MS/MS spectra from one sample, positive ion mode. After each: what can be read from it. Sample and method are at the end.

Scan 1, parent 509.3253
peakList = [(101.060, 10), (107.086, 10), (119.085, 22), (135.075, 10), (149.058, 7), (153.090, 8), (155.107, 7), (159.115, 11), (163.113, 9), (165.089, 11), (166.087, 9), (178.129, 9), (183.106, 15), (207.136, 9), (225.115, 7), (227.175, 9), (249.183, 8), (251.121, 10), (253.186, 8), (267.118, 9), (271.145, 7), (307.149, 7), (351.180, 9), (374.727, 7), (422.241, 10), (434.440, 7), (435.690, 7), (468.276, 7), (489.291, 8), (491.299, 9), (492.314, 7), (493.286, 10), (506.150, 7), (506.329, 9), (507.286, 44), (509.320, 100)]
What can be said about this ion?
By mass alone: 155.107 C9H15O2+, 119.085 C9H11+, 107.086 C8H11+, 101.060 C5H9O2+. RT = 4.3 min

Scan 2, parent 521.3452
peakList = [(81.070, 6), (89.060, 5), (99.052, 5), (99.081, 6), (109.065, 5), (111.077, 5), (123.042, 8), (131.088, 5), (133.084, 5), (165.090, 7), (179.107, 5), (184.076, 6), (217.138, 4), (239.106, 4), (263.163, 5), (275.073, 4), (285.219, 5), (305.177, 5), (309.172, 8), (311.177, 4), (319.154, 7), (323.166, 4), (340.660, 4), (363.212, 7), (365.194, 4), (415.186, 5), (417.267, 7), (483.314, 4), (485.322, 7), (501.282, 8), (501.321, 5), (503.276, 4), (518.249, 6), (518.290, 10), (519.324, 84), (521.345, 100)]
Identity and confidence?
Best ion formula, uncertain: C30H49O7+. A better scan would help confirm this. RT = 4.4 min

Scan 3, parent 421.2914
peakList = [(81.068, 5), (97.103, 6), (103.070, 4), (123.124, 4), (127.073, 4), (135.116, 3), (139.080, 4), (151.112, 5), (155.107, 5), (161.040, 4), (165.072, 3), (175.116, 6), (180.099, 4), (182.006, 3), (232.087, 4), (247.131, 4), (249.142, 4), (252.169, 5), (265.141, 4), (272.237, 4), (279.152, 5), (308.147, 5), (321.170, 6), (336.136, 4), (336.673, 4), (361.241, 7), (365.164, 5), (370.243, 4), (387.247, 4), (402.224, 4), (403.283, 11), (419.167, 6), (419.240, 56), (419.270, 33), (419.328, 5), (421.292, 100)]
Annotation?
By mass alone: 155.107 C9H15O2+, 151.112 C10H15O+, 135.116 C10H15+. RT = 4.4 min

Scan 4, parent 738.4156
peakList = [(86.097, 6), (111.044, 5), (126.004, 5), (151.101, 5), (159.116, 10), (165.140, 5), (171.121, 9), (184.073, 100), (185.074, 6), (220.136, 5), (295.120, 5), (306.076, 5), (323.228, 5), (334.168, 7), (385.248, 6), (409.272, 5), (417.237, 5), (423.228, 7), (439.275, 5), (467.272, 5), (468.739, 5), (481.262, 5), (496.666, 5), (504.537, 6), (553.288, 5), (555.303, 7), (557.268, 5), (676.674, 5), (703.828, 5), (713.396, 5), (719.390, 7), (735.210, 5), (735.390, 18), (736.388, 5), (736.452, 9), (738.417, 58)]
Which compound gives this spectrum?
By mass alone: 159.116 C12H15+, 111.044 C6H7O2+. RT = 4.3 min

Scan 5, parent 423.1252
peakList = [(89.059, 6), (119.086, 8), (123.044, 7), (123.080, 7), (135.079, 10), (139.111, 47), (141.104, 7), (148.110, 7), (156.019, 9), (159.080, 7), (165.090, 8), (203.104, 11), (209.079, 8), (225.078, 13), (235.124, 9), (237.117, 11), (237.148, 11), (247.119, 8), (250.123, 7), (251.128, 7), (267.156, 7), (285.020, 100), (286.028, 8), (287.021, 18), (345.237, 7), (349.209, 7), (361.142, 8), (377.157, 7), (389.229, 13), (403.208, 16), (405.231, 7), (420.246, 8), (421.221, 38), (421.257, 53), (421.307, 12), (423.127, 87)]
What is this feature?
By mass alone: 123.080 C8H11O+, 123.044 C7H7O2+, 89.059 C4H9O2+. RT = 4.2 min

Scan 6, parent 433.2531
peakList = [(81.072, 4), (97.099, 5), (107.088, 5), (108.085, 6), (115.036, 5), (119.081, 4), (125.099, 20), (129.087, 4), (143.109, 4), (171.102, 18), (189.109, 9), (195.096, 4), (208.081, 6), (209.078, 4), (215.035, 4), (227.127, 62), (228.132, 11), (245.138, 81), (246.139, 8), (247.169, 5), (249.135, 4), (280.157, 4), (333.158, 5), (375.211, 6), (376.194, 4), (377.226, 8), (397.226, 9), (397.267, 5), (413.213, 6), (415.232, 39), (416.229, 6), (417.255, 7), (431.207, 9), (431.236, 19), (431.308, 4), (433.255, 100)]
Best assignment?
By mass alone: 171.102 C9H15O3+, 119.081 C4H11N2O2+. RT = 4.1 min

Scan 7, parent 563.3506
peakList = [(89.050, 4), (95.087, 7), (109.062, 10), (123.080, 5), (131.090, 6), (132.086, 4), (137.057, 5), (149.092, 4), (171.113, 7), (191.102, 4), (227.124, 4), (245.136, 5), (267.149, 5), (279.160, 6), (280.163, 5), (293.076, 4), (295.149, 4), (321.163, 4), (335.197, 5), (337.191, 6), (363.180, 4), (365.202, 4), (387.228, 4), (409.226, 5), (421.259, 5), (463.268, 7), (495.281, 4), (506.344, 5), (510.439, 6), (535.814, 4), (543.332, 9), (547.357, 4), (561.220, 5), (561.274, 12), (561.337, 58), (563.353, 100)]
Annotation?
By mass alone: 171.113 C8H15N2O2+, 149.092 C5H13N2O3+, 123.080 C8H11O+. RT = 4.3 min

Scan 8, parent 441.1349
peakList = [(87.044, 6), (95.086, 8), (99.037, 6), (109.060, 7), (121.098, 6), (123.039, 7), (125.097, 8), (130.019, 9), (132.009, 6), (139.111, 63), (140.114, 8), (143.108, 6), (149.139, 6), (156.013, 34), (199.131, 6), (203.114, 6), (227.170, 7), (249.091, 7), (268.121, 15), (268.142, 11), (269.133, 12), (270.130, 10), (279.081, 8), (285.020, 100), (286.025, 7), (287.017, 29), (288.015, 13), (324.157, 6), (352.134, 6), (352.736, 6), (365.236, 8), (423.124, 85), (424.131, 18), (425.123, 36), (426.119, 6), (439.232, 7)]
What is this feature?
Best ion formula, uncertain: C19H26ClN4O4S+. RT = 4.2 min.
Annotated peaks: 424.131 = C19H25ClN4O3S+•; 423.124 = C19H24ClN4O3S+ (loss of H2O); 285.020 = C10H10ClN4O2S+; 279.081 = C12H20ClO3S+; 270.130 = C17H20NS+; 268.121 = C13H19ClN3O+; 249.091 = C17H13O2+; 203.114 = C7H15N4O3+; 199.131 = C11H19O3+; 149.139 = C5H17N4O+; 139.111 = C9H15O+; 125.097 = C8H13O+; 123.039 = C2H7N2O4+; 121.098 = C4H13N2O2+; 109.060 = C2H9N2O3+; 95.086 = C7H11+; 87.044 = C4H7O2+

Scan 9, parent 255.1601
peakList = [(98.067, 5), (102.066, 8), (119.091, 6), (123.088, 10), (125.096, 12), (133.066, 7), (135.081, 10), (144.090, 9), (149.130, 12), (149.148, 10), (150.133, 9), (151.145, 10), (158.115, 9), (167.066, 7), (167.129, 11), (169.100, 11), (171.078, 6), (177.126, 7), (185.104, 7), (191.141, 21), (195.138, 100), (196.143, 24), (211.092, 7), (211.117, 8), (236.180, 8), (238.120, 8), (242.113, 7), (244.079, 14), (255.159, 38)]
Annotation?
Best ion formula, uncertain: C14H23O4+. A better scan would help confirm this. RT = 4.3 min.
Annotated peaks: 255.159 = C14H23O4+ (precursor); 195.138 = C12H19O2+ (loss of C2H4O2); 177.126 = C12H17O+ (loss of C2H6O3); 169.100 = C13H13+ (loss of CH10O4); 135.081 = C9H11O+; 125.096 = C8H13O+

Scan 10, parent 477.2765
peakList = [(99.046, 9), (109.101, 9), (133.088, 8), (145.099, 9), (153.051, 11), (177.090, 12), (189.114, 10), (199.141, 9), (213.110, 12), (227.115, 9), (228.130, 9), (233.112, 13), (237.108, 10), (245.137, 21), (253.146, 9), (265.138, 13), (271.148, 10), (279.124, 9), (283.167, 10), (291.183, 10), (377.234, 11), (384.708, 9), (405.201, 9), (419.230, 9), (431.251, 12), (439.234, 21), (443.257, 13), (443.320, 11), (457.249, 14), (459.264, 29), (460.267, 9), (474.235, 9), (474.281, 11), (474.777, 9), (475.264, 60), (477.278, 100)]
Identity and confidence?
Mass differences fit H2O to 459.264. By mass alone: 109.101 C8H13+. RT = 4.1 min

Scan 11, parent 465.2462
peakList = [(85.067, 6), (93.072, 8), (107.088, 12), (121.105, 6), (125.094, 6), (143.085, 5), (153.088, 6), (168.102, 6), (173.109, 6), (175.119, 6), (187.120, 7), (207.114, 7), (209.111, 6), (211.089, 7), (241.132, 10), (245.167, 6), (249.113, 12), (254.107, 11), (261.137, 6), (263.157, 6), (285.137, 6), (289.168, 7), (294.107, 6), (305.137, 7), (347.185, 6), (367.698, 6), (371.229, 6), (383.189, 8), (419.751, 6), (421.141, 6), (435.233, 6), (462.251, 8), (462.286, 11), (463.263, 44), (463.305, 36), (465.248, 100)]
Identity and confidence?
Mass differences fit CH2O to 435.233. By mass alone: 168.102 C9H14NO2+, 143.085 C11H11+. RT = 4.4 min

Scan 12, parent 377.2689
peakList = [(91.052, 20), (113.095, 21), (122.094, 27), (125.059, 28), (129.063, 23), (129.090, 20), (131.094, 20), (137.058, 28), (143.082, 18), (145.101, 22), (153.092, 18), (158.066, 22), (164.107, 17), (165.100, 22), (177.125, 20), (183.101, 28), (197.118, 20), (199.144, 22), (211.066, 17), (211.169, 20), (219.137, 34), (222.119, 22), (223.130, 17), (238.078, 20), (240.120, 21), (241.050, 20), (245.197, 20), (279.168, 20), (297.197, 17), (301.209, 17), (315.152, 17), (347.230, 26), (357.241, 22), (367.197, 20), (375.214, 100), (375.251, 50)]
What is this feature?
Best ion formula, uncertain: C23H37O4+. RT = 4.3 min

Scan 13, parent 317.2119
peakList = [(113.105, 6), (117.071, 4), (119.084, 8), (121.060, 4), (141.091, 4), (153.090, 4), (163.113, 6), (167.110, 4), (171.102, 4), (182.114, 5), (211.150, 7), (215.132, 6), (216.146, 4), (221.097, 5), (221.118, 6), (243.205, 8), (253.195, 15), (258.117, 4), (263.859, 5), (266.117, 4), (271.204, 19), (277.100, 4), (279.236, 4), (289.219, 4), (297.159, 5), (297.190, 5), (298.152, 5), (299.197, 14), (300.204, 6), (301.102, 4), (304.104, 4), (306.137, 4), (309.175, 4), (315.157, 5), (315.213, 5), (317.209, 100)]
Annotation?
Best ion formula, uncertain: C20H29O3+. RT = 4.3 min

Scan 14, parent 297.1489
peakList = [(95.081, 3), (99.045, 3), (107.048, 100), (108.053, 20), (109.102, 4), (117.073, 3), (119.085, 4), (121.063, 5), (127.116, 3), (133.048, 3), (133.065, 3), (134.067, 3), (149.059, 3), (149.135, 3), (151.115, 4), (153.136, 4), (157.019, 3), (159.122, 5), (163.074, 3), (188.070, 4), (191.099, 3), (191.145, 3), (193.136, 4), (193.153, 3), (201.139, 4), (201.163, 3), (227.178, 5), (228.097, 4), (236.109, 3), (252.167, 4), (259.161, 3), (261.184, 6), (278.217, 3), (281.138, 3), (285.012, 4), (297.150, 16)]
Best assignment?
Likely formula C19H20O3 ([M+H]+, ion C19H21O3+). RT = 4.3 min.
Structure candidates for C19H20O3 [M+H]+, most likely first: 0.32 Platyphyllenone, O=C(C=CCCc1ccc(O)cc1)CCc1ccc(O)cc1; 0.68 other
Annotated peaks: 297.150 = C19H21O3+ (precursor); 119.085 = C9H11+; 107.048 = C7H7O+

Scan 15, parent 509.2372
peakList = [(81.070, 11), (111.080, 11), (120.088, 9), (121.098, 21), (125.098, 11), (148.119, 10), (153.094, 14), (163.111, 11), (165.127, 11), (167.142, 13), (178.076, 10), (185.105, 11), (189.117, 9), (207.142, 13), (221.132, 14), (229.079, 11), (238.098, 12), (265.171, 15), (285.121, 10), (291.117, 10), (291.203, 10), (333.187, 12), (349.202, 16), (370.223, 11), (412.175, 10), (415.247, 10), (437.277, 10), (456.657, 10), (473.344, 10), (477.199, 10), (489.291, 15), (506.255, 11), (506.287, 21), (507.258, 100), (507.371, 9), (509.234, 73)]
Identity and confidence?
By mass alone: 165.127 C11H17O+, 111.080 C7H11O+, 81.070 C6H9+. RT = 4.4 min
